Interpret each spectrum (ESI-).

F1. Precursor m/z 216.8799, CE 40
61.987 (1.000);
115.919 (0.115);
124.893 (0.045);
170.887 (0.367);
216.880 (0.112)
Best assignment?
Likely inorganic or metal-containing ion. Confidence 0.80. It comes off at 18.1 min.

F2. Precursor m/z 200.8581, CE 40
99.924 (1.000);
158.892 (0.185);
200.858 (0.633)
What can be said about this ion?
Likely inorganic or metal-containing ion. Confidence 0.80. It comes off at 18.0 min.

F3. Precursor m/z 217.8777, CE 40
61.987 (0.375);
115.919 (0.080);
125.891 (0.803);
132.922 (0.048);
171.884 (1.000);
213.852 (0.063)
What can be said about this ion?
Likely inorganic or metal-containing ion. Confidence 0.80. It comes off at 18.1 min.

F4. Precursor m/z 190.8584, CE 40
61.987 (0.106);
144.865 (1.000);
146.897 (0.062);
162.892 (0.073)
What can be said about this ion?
Likely inorganic or metal-containing ion. Confidence 0.80. It comes off at 18.1 min.

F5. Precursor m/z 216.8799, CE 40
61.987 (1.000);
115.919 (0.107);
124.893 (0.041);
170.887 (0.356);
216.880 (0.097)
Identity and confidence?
Likely inorganic or metal-containing ion. Confidence 0.80. It comes off at 17.9 min.

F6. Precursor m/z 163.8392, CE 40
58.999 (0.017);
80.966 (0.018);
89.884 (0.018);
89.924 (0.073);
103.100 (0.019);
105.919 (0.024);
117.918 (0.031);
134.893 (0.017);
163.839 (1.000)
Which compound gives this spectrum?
Likely inorganic or metal-containing ion. Confidence 0.80. It comes off at 17.9 min.

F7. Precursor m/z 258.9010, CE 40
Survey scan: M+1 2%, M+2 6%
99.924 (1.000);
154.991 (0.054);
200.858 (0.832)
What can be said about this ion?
Likely inorganic or metal-containing ion. Confidence 0.80. It comes off at 17.8 min.

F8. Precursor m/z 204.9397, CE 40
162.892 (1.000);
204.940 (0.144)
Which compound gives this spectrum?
Likely inorganic or metal-containing ion. Confidence 0.80. It comes off at 18.0 min.

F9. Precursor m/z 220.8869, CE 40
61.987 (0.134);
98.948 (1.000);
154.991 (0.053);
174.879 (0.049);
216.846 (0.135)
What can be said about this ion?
Likely inorganic or metal-containing ion. Confidence 0.80. It comes off at 17.9 min.

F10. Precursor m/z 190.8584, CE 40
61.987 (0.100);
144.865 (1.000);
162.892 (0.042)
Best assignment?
Likely inorganic or metal-containing ion. Confidence 0.80. It comes off at 17.8 min.

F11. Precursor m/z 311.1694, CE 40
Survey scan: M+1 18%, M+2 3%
69.085 (0.024);
183.011 (0.469) (C8H7O3S-);
184.019 (0.020);
197.027 (0.047) (C9H9O3S-);
216.009 (0.025);
311.169 (1.000) (precursor)
What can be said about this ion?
Tentative composition C17H27O3S-. This spectrum alone may not be enough to confirm it. Confidence 0.65. It comes off at 18.0 min.
Candidates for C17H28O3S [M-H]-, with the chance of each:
- 4-undecan-3-ylbenzenesulfonic acid, CCCCCCCCC(CC)c1ccc(S(=O)(=O)O)cc1, p=7%
- 4-undecan-6-ylbenzenesulfonic acid, CCCCCC(CCCCC)c1ccc(S(=O)(=O)O)cc1, p=6%
- C11-LAS, CCCCCCC(CCCC)c1ccc(S(=O)(=O)O)cc1, p=4%
- 4-undecan-2-ylbenzenesulfonic acid, CCCCCCCCCC(C)c1ccc(S(=O)(=O)O)cc1, p=4%
- not listed, p=79%

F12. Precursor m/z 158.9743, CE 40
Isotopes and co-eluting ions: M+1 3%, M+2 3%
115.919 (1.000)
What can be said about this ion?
Likely inorganic or metal-containing ion. Confidence 0.80. It comes off at 17.8 min.

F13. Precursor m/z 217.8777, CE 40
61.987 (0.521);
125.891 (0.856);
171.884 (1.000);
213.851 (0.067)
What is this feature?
Likely inorganic or metal-containing ion. Confidence 0.80. It comes off at 17.8 min.

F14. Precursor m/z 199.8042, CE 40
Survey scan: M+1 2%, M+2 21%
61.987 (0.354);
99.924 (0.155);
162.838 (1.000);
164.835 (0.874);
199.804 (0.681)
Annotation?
Likely inorganic or metal-containing ion. A better scan would help confirm this. Confidence 0.78. It comes off at 18.1 min.

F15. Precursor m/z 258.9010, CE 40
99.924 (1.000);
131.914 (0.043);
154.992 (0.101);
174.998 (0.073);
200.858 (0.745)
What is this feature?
Likely inorganic or metal-containing ion. Confidence 0.80. It comes off at 18.1 min.

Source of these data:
Organism: Mus musculus
Instrument: Thermo Q Exactive Plus Orbitrap
Sample metadata: time: 2 weeks post-surgery; genotype: Fgf21 floxed control (wild type); method: negative ion mode, reversed phase C18; material: heart; treatment: transverse aortic constriction; chromatography: Reversed phase; ACQUITY UPLC CSH C18 (100 x 2.1mm,1.7um)
Dataset: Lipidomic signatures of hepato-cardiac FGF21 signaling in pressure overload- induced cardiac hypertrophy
